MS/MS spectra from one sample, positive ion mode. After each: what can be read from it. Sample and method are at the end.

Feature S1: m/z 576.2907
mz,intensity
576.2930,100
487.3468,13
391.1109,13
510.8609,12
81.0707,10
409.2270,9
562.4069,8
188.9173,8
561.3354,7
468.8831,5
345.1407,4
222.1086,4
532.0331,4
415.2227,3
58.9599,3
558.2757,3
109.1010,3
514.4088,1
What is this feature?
Fragments with one fitting formula: 109.1010 C8H13+, 81.0707 C6H9+. No formula scored well. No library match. tR 388 s.

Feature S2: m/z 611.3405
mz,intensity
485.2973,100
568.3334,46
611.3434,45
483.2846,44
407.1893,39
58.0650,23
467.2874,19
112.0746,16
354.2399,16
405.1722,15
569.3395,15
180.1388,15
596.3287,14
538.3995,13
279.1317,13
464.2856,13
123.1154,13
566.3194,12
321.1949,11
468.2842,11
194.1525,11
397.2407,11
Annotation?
Losses from the precursor: HNCO to 568.3334, CH3NO to 566.3194. Fragments with one fitting formula: 58.0650 C3H8N+. No formula scored well. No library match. tR 434 s.

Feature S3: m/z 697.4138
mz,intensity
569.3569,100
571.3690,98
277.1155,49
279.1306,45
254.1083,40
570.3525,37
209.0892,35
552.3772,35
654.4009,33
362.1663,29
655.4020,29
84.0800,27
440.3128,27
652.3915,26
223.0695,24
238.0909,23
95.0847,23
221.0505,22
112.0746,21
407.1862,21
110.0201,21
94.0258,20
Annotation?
Losses from the precursor: C2H2O to 655.4020, CH3NO to 652.3915. Fragments with one fitting formula: 95.0847 C7H11+, 84.0800 C5H10N+. No formula scored well. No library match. tR 421 s.

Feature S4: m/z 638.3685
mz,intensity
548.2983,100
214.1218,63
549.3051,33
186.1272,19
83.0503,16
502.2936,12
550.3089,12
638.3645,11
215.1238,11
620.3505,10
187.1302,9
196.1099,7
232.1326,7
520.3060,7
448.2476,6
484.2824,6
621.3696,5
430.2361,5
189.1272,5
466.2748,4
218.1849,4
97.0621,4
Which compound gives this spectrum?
Ion formula probably C37H52NO8+. tR 434 s.
Structure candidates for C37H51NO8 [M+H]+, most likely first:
- 10% Tolypocladin I, CC(C)(O)C(O)Cc1cccc2[nH]c3c(c12)CC1CCC2(O)C45OC4C4OC(C6OC6(C)C)OC(C)(C)C4OC5CCC2(C)C31C
- 3% CC(C)(O)C(O)C1OC2C(OC3CCC4(C)C5(C)c6[nH]c7cccc(CC8OC8(C)C)c7c6CC5CCC4(O)C34OC24)C(C)(C)O1 (in silico)
- 87% other
Annotated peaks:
- 186.1272 C13H16N+
- 189.1272 C13H17O+
- 214.1218 C14H16NO+
- 232.1326 C14H18NO2+
- 430.2361 C28H32NO3+
- 448.2476 C28H34NO4+ (loss of C9H18O4)
- 502.2936 C32H40NO4+ (loss of C5H12O4)
- 520.3060 C32H42NO5+ (loss of C5H10O3)
- 548.2983 C33H42NO6+ (loss of C4H10O2)
- 549.3051 C33H43NO6+•
- 638.3645 precursor

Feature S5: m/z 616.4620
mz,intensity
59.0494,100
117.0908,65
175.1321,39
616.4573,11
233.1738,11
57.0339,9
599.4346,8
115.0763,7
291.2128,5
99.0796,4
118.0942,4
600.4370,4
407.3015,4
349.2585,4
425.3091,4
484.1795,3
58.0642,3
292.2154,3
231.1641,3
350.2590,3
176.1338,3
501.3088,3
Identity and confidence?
Likely PPG (10), CC(O)COC(C)COC(C)COC(C)COC(C)COC(C)COC(C)COC(C)COC(C)COC(C)CO (C30H62O11, [M+NH4]+). tR 402 s.
Structure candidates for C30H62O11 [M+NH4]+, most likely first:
- 78% PPG (10), CC(O)COC(C)COC(C)COC(C)COC(C)COC(C)COC(C)COC(C)COC(C)COC(C)CO
- 6% CC(O)COC(C)COC(C)COC(C)COC(C)COCC(C)OCC(C)OCC(C)OCC(C)OCC(C)O
- 16% other
Annotated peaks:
- 57.0339 C3H5O+
- 59.0494 C3H7O+
- 99.0796 C6H11O+
- 117.0908 C6H13O2+
- 175.1321 C9H19O3+
- 233.1738 C12H25O4+
- 599.4346 C30H63O11+ (loss of NH3)
- 616.4573 precursor

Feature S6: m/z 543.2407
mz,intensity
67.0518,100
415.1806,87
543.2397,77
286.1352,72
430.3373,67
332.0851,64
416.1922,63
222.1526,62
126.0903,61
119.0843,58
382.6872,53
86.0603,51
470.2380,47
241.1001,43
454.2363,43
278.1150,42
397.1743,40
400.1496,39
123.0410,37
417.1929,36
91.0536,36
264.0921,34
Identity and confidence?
Fragments with one fitting formula: 91.0536 C7H7+, 86.0603 C4H8NO+. No formula scored well. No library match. tR 393 s.

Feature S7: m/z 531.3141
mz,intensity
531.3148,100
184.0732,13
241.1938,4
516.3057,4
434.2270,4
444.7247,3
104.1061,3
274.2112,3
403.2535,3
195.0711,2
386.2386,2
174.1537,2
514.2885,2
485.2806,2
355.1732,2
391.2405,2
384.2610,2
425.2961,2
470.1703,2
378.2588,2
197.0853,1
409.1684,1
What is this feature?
Losses from the precursor: NH3 to 514.2885. Fragments with one fitting formula: 104.1061 C5H14NO+. No formula scored well. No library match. tR 412 s.

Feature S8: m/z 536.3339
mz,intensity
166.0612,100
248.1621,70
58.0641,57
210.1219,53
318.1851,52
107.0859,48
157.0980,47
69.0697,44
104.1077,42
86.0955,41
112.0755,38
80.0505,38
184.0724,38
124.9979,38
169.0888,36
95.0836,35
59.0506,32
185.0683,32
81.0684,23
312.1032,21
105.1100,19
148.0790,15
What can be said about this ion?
A weak lead: LPC 18:2;O, C26H50NO8P, [M+H]+. This scan alone may not settle the call. tR 395 s.
Annotated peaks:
- 58.0641 C3H8N+
- 69.0697 C5H9+
- 86.0955 C5H12N+
- 104.1077 C5H14NO+
- 107.0859 C8H11+
- 112.0755 C6H10NO+
- 166.0612 C9H10O3+•
- 169.0888 C12H11N+•
- 184.0724 C5H15NO4P+
- 185.0683 C8H11NO4+•

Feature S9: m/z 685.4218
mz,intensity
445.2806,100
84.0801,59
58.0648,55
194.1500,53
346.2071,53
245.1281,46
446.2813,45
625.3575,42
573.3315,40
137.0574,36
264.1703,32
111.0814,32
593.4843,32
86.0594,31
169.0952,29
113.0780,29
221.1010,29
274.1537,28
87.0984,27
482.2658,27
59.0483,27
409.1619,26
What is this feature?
Fragments with one fitting formula: 86.0594 C4H8NO+, 84.0801 C5H10N+, 59.0483 C3H7O+, 58.0648 C3H8N+. No formula scored well. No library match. tR 393 s.

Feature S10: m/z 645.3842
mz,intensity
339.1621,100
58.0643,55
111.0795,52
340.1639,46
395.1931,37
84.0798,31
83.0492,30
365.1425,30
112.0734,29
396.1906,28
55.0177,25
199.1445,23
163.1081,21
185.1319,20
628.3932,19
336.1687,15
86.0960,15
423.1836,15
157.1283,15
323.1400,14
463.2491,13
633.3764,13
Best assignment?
Fragments with one fitting formula: 86.0960 C5H12N+, 84.0798 C5H10N+, 58.0643 C3H8N+, 55.0177 C3H3O+. No formula scored well. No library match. tR 431 s.

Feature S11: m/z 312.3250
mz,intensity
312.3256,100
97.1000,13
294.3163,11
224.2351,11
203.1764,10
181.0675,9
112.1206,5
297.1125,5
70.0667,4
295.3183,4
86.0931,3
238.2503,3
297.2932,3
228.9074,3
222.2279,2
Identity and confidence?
Ion formula probably C20H42NO+. tR 409 s.

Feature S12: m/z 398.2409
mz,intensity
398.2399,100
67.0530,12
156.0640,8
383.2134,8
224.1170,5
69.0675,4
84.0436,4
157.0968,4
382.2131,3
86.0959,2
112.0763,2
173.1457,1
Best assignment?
Ion formula probably C21H33N3NaO3+. Another ion of the same compound would help confirm this. tR 418 s.

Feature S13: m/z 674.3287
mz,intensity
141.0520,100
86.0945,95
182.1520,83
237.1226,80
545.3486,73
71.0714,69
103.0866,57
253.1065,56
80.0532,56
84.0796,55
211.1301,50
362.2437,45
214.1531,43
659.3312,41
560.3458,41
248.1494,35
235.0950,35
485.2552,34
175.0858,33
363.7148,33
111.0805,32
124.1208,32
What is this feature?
Fragments with one fitting formula: 103.0866 C4H11N2O+. No formula scored well. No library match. tR 390 s.

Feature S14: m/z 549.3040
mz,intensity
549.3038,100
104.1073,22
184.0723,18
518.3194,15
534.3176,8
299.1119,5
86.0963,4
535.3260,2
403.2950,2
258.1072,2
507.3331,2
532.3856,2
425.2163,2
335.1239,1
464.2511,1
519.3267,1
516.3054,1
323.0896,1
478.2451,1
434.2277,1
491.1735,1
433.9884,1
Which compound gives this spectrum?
Fragments with one fitting formula: 104.1073 C5H14NO+, 86.0963 C5H12N+. No formula scored well. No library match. tR 415 s.

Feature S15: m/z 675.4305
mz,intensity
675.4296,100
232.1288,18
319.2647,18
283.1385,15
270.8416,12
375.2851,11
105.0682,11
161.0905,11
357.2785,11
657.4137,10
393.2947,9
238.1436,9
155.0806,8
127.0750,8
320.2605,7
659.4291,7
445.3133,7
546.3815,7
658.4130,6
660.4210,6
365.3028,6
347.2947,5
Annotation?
Ion formula probably C36H59N4O8+. tR 428 s.
Annotated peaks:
- 127.0750 C7H11O2+
- 155.0806 C7H11N2O2+
- 232.1288 C9H18N3O4+
- 238.1436 C13H20NO3+
- 319.2647 C21H35O2+
- 347.2947 C23H39O2+
- 357.2785 C24H37O2+
- 375.2851 C19H39N2O5+
- 393.2947 C19H41N2O6+
- 445.3133 C24H45O7+
- 675.4296 precursor

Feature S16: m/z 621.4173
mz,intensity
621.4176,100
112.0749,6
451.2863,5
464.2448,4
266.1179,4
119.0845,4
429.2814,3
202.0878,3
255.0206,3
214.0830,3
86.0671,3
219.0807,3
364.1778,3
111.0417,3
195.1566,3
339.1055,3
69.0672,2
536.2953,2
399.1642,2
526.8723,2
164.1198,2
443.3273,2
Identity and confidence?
The ion is C30H62NaO11+. Another ion of the same compound would help confirm this. tR 408 s.

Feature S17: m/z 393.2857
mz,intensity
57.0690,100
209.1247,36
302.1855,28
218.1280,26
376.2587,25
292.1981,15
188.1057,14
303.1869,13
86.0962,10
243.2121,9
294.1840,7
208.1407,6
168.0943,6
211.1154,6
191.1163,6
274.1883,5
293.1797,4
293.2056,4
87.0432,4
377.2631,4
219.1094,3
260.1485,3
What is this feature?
Tentatively CC(C)(C)C(=O)Nc1cc(NC(=O)C(C)(C)C)cc(NC(=O)C(C)(C)C)c1 (C21H33N3O3, [M+NH4]+). tR 425 s.
Structure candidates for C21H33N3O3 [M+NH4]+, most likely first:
- 68% CC(C)(C)C(=O)Nc1cc(NC(=O)C(C)(C)C)cc(NC(=O)C(C)(C)C)c1
- 4% CC(C)(C)C(=O)Nc1cccc(NC(=O)C(C)(C)C)c1NC(=O)C(C)(C)C
- 28% other
Annotated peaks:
- 57.0690 C4H9+
- 86.0962 C5H12N+
- 218.1280 C12H16N3O+ (loss of C9H21NO2)
- 302.1855 C19H26O3+•
- 376.2587 C21H34N3O3+ (loss of NH3)

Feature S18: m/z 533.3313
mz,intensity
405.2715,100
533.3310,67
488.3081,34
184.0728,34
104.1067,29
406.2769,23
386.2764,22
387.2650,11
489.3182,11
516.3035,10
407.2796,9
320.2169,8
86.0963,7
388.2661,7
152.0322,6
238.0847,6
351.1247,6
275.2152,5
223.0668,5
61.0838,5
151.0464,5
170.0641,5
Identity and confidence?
Losses from the precursor: NH3 to 516.3035, CH3NO to 488.3081. Fragments with one fitting formula: 104.1067 C5H14NO+, 86.0963 C5H12N+. Formula candidates: C28H45N4O6+ (90% of fragment height). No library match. tR 413 s.

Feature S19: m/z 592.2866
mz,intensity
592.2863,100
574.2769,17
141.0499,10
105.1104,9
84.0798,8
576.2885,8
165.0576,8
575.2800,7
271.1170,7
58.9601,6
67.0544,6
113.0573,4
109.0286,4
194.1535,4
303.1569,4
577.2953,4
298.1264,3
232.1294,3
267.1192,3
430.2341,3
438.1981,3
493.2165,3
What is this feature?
Losses from the precursor: H2O to 574.2769, C6H10O5 to 430.2341. Fragments with one fitting formula: 109.0286 C6H5O2+, 84.0798 C5H10N+, 67.0544 C5H7+. No formula scored well. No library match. tR 401 s.

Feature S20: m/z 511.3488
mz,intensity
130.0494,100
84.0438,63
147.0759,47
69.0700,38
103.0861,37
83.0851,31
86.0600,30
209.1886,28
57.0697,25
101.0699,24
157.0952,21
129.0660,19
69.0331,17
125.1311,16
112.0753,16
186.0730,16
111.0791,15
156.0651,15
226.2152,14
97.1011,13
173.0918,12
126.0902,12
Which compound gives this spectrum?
Ion C26H47N4O6+, likely [M+H]+ of C26H46N4O6; structure open. Another ion of the same compound would help confirm this. tR 415 s.
Annotated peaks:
- 57.0697 C4H9+
- 69.0331 C4H5O+
- 69.0700 C5H9+
- 83.0851 C6H11+
- 84.0438 C4H6NO+
- 86.0600 C4H8NO+
- 97.1011 C7H13+
- 101.0699 C4H9N2O+
- 103.0861 C4H11N2O+
- 112.0753 C6H10NO+
- 129.0660 C5H9N2O2+
- 130.0494 C5H8NO3+
- 147.0759 C5H11N2O3+
- 156.0651 C7H10NO3+
- 173.0918 C7H13N2O3+
- 186.0730 C3H12N3O6+
- 226.2152 C14H28NO+

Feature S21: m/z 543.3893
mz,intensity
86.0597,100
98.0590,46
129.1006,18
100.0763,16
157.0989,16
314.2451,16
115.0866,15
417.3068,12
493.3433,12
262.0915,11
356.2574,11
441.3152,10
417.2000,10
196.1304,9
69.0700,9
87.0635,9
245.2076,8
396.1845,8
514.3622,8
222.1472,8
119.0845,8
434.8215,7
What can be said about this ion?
Fragments with one fitting formula: 115.0866 C5H11N2O+, 100.0763 C5H10NO+, 86.0597 C4H8NO+, 69.0700 C5H9+. No formula scored well. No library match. tR 397 s.

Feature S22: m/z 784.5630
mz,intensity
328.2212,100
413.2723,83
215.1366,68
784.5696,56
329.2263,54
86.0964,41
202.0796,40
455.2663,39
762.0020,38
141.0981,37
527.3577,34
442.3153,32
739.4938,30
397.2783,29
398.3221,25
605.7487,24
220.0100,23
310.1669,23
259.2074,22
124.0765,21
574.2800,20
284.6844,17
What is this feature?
Fragments with one fitting formula: 124.0765 C7H10NO+, 86.0964 C5H12N+. No formula scored well. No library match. tR 386 s.

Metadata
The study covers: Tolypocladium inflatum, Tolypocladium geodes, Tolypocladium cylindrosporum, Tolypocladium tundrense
Instrument: 6545 Q-TOF LC/MS
Preparation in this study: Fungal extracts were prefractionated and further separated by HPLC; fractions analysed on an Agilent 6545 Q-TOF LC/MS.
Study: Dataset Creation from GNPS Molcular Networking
